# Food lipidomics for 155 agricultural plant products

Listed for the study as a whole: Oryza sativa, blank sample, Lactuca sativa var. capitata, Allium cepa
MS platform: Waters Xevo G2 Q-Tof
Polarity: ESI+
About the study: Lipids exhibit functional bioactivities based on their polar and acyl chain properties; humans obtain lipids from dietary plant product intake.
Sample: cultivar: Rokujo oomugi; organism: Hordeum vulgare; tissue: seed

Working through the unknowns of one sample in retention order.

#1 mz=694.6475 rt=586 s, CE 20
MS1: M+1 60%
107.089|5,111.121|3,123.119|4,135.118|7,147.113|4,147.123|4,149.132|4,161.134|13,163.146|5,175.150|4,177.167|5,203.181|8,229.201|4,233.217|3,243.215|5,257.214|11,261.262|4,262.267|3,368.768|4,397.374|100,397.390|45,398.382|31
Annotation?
The ion is C47H84NO2+. A better scan would help confirm this. Much of the strong signal is not assigned to this ion.

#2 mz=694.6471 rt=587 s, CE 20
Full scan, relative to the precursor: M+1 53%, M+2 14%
111.120|5,125.135|4,135.119|5,147.123|12,161.132|22 (C12H17+),163.154|14,175.143|5,201.164|4 (C15H21+),203.186|4,204.141|6,215.175|7,215.196|5,235.234|7,243.201|8,247.243|5 (C18H31+),257.226|4,315.300|6,395.365|11 (C29H47+),397.338|6,397.380|100 (C29H49+),398.387|52,399.369|20
Annotation?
Ion C47H84NO2+, likely [M+NH4]+ of C47H80O2; structure open. Likely class: Steroids and steroid derivatives. Estimated probability 0.98.
Structure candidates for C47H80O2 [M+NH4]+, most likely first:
- SE 29:1/18:2, CCCCCC=CCC=CCCCCCCCC(=O)OC1CCC2(C)C(=CCC3C2CCC2(C)C(C(C)CCC(CC)C(C)C)CCC32)C1, p=0.36
- CCCCCCC=CC=CCCCCCCCC(=O)OC1CCC2(C)C(=CCC3C2CCC2(C)C(C(C)CCC(CC)C(C)C)CCC32)C1, p=0.11
- CCCCCCCCCC=CCCCCCCCC(=O)OC1CCC2(C)C(=CCC3C2CCC2(C)C(C(C)C=CC(C)C(C)C)CCC32)C1, p=0.07
- CC=C(CCC(C)C1CCC2C3CC=C4CC(OC(=O)CCCCCCCC=CCCCCCCCC)CCC4(C)C3CCC12C)C(C)C, p=0.07
- none of these, p=0.39

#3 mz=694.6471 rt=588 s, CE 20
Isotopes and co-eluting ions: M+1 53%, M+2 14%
109.103|10,135.119|19,137.134|5 (C10H17+),147.107|26,147.118|11,161.132|10 (C12H17+),175.121|8,175.151|4,189.167|4,203.183|5,229.194|8 (C17H25+),243.213|4,244.222|5,248.249|4,261.265|7,285.253|4,395.375|5,397.368|27,397.383|100 (C29H49+),398.335|5,398.388|26,399.384|5
What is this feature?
The ion is C47H84NO2+. Likely class: Steroids and steroid derivatives. A better scan would help confirm this. Estimated probability 0.98.

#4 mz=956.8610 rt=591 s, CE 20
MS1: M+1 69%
111.116|3,121.105|5,263.237|9 (C18H31O+),265.252|6 (C18H33O+),321.313|4,601.512|100,602.520|36 (C38H68NO4+),603.523|6,604.525|3,629.547|26 (C41H73O4+),630.556|9,657.582|89 (C43H77O4+),658.569|21,658.600|16 (C39H80NO6+),659.594|78 (C43H79O4+),660.590|25 (C42H78NO4+),660.615|21 (C39H82NO6+),661.605|13,904.256|4,939.823|10,940.854|11,956.861|62 (precursor)
Identity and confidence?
The ion is C61H114NO6+. Likely class: Glycerolipids. Estimated probability 1.00.

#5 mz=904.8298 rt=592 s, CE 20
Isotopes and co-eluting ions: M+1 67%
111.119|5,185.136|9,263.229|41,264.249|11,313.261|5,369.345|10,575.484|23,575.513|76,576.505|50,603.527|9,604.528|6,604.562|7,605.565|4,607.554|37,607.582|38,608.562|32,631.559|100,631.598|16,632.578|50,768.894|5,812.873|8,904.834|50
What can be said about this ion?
The ion is C57H110NO6+.

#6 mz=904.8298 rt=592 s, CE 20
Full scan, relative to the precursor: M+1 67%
221.217|9,263.228|11,550.463|9,575.504|86 (C37H67O4+),575.535|18 (C38H71O3+),576.481|12,576.525|19,578.521|12,603.550|18,605.543|14,605.567|10,607.560|100,607.589|28,607.625|19,608.564|63 (C38H74NO4+),609.577|16 (C39H77O4+),631.560|57,632.559|88 (C40H74NO4+),632.598|15 (C41H78NO3+),633.570|29,634.581|10 (C40H76NO4+),904.841|70 (precursor)
Best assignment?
The ion is C57H110NO6+. Likely class: Glycerolipids. Estimated probability 0.96.

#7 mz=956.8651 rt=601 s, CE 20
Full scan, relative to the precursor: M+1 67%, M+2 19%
137.132|3,263.231|6,319.255|4,337.271|4,599.502|51 (C39H67O4+),600.492|19,600.528|11,657.583|5 (C43H77O4+),659.594|100 (C43H79O4+),659.615|38 (C40H83O6+),660.592|25 (C42H78NO4+),660.620|14,661.574|5 (C42H77O5+),661.606|10,939.827|10,940.839|5 (C60H110NO6+ (loss of CH4)),941.837|5,956.862|38 (precursor)
Identity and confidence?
The ion is C61H114NO6+. Likely class: Glycerolipids. A better scan would help confirm this. Estimated probability 0.94.

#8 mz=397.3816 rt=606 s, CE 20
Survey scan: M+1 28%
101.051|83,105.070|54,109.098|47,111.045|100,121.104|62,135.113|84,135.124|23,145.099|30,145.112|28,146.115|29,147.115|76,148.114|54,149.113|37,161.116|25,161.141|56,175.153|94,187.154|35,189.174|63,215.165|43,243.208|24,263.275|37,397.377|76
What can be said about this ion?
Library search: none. No confident formula. By mass alone: 161.141 C6H17N4O+, 111.045 C6H7O2+, 105.070 C8H9+.

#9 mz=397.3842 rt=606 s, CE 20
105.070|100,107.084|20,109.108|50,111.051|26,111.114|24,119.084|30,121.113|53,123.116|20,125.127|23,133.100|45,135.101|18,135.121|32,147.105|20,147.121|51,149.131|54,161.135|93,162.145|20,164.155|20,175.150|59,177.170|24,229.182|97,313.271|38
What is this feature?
The ion is C29H49+. Possibly formed in the source. Much of the strong signal is not assigned to this ion.

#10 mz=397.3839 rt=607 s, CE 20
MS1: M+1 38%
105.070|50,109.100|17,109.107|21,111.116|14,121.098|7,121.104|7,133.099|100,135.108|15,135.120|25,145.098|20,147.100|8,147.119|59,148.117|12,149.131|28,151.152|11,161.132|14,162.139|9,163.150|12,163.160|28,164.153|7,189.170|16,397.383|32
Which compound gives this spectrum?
Tentative composition C29H49+. Possibly formed in the source. Much of the strong signal is not assigned to this ion.

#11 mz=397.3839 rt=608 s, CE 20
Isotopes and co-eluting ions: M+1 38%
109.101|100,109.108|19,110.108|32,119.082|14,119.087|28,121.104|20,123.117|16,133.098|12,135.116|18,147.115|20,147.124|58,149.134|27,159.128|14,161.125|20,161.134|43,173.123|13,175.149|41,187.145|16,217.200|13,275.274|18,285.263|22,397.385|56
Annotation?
The ion is C29H49+. Possibly formed in the source. Much of the strong signal is not assigned to this ion.

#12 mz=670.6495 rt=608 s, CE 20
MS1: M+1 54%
109.107|3,123.118|5 (C9H15+),133.097|3,135.117|8 (C10H15+),147.118|14,149.134|4,161.136|16,175.147|4 (C13H19+),189.168|5,203.190|7,229.197|3,243.214|4,247.249|4,261.265|7,302.301|6,397.382|100 (C29H49+),398.390|24,399.380|7
What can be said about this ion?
[M+NH4]+ of C45H80O2; a weak lead is SE 29:1/16:0, CCCCCCCCCCCCCCCC(=O)OC1CCC2(C)C(=CCC3C2CCC2(C)C(C(C)CCC(CC)C(C)C)CCC32)C1 or something close to it. Estimated probability 0.66.
Structure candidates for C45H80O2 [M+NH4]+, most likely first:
- SE 29:1/16:0, CCCCCCCCCCCCCCCC(=O)OC1CCC2(C)C(=CCC3C2CCC2(C)C(C(C)CCC(CC)C(C)C)CCC32)C1, p=0.12
- CCCCCCCCCCCCCCCC(=O)OC1CCC2(C)C3CCC4(C)C(CCC4C(C)CCC(C)C(C)C)C3=CCC2C1C, p=0.04
- none of these, p=0.84

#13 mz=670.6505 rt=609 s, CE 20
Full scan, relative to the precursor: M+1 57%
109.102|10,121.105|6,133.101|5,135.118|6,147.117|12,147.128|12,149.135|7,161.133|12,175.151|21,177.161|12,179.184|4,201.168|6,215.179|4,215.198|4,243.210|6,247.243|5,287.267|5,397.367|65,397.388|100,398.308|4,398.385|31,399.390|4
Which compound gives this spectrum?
The ion is C45H84NO2+. A better scan would help confirm this.

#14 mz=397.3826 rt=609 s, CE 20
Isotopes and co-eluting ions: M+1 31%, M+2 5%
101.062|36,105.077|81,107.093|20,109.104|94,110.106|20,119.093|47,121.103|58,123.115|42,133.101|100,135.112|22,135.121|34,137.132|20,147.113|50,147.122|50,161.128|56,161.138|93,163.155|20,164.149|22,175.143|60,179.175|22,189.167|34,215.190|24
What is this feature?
Tentative composition C29H49+. Possibly formed in the source. Much of the strong signal is not assigned to this ion.

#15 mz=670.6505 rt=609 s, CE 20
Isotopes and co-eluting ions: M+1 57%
109.103|9,111.116|7 (C8H15+),133.105|6,135.120|19,147.118|27,151.152|5,161.132|7 (C12H17+),175.141|7,175.152|8,189.167|7,201.162|8 (C15H21+),203.184|7,217.198|6,231.201|11,243.206|8,257.225|8 (C19H29+),275.279|6,397.335|6,397.386|100 (C29H49+),398.385|30,398.408|8,399.375|5
Annotation?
Likely SE 29:1/16:0, CCCCCCCCCCCCCCCC(=O)OC1CCC2(C)C(=CCC3C2CCC2(C)C(C(C)CCC(CC)C(C)C)CCC32)C1 or a close isomer (C45H80O2, [M+NH4]+). Estimated probability 0.74.

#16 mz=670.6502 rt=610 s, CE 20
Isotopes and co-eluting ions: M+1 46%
111.117|5 (C8H15+),121.103|3,135.116|11 (C10H15+),137.126|3,147.119|13,148.119|4,149.133|4,160.130|4,161.127|3,162.139|3,175.145|4,203.191|3,229.185|4,247.240|13 (C18H31+),261.259|6 (C19H33+),287.274|4,397.382|100 (C29H49+),398.373|18,398.392|21,399.378|9
Identity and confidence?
Likely SE 29:1/16:0, CCCCCCCCCCCCCCCC(=O)OC1CCC2(C)C(=CCC3C2CCC2(C)C(C(C)CCC(CC)C(C)C)CCC32)C1 or a close isomer (C45H80O2, [M+NH4]+). Estimated probability 0.74.
Structure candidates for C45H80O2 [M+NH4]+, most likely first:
- SE 29:1/16:0, CCCCCCCCCCCCCCCC(=O)OC1CCC2(C)C(=CCC3C2CCC2(C)C(C(C)CCC(CC)C(C)C)CCC32)C1, p=0.34
- CCCCCCCCCCCCCCCCC(=O)OC1CCC2(C)C(=CCC3C2CCC2(C)C(C(C)CCC(C)C(C)C)CCC32)C1, p=0.20
- CCCCCCCCCCCCCCCC(=O)OC1CCC2(C)C(CCC3C4CCC(C(C)CCC(CC)C(C)C)C4(C)C=CC32)C1, p=0.04
- none of these, p=0.42

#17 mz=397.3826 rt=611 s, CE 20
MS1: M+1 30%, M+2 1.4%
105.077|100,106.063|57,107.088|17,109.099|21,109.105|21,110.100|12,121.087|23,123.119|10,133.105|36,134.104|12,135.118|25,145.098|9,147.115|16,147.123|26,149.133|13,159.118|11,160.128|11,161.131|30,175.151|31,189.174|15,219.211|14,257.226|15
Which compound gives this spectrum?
The ion is C29H49+. Possibly formed in the source. Much of the strong signal is not assigned to this ion.

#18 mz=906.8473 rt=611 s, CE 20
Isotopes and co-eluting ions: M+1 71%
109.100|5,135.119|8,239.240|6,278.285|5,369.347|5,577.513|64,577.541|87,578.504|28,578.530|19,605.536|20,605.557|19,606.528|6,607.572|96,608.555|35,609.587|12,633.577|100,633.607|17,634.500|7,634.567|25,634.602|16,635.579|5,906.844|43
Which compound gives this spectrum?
The ion is C57H112NO6+. A better scan would help confirm this.

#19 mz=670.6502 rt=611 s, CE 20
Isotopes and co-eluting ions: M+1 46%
135.119|3,137.134|3,147.114|8,161.125|4,161.135|11,163.151|5,173.136|3,175.149|4,175.161|5,203.189|4,215.178|3,235.238|8,243.209|4,313.304|3,397.384|100 (C29H49+),398.385|35,399.384|5
What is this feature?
[M+NH4]+ of C45H80O2; a weak lead is SE 29:1/16:0, CCCCCCCCCCCCCCCC(=O)OC1CCC2(C)C(=CCC3C2CCC2(C)C(C(C)CCC(CC)C(C)C)CCC32)C1 or something close to it. Estimated probability 0.66.
Structure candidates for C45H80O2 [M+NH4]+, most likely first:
- SE 29:1/16:0, CCCCCCCCCCCCCCCC(=O)OC1CCC2(C)C(=CCC3C2CCC2(C)C(C(C)CCC(CC)C(C)C)CCC32)C1, p=0.12
- CCCCCCCCCCCCCCCC(=O)OC1CCC2(C)C3CCC4(C)C(CCC4C(C)CCC(C)C(C)C)C3=CCC2C1C, p=0.04
- none of these, p=0.84

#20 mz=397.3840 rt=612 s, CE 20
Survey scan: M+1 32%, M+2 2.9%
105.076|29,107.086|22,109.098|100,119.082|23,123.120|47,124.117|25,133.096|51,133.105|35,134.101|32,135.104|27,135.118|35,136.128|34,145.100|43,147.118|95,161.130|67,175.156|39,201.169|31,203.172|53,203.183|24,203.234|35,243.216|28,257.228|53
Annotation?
The ion is C29H49+. Possibly formed in the source. Much of the strong signal is not assigned to this ion.

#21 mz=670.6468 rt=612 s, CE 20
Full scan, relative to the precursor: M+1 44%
109.105|7,121.095|4,135.119|11,147.115|10,147.125|4,161.129|8,161.142|10,163.146|3,175.149|7 (C13H19+),203.175|10,215.181|5 (C16H23+),243.215|8,299.284|5,397.385|100 (C29H49+),398.382|20
Identity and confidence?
Likely SE 29:1/16:0, CCCCCCCCCCCCCCCC(=O)OC1CCC2(C)C(=CCC3C2CCC2(C)C(C(C)CCC(CC)C(C)C)CCC32)C1 or a close isomer (C45H80O2, [M+NH4]+). Likely class: Steroids and steroid derivatives. Estimated probability 0.74.
Structure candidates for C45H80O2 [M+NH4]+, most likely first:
- SE 29:1/16:0, CCCCCCCCCCCCCCCC(=O)OC1CCC2(C)C(=CCC3C2CCC2(C)C(C(C)CCC(CC)C(C)C)CCC32)C1, p=0.34
- CCCCCCCCCCCCCCCCC(=O)OC1CCC2(C)C(=CCC3C2CCC2(C)C(C(C)CCC(C)C(C)C)CCC32)C1, p=0.13
- CCCCCCCCCCCCCCCC(=O)OC1CCC2(C)C(CCC3C4CCC(C(C)CCC(CC)C(C)C)C4(C)C=CC32)C1, p=0.04
- none of these, p=0.49

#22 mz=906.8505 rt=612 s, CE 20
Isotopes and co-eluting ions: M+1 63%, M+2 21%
122.102|12,124.120|11,137.125|16,577.513|100,577.539|37,578.488|7,578.531|60,579.521|40,605.534|28,606.562|14,607.551|42,607.574|62,608.573|75,608.594|21 (C39H78NO3+),609.549|17 (C38H73O5+),633.500|9,633.582|85 (C41H77O4+),634.590|70,634.629|17,635.576|8,635.603|22,906.854|98 (precursor)
What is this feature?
The ion is C57H112NO6+. Likely class: Glycerolipids. Estimated probability 0.93.
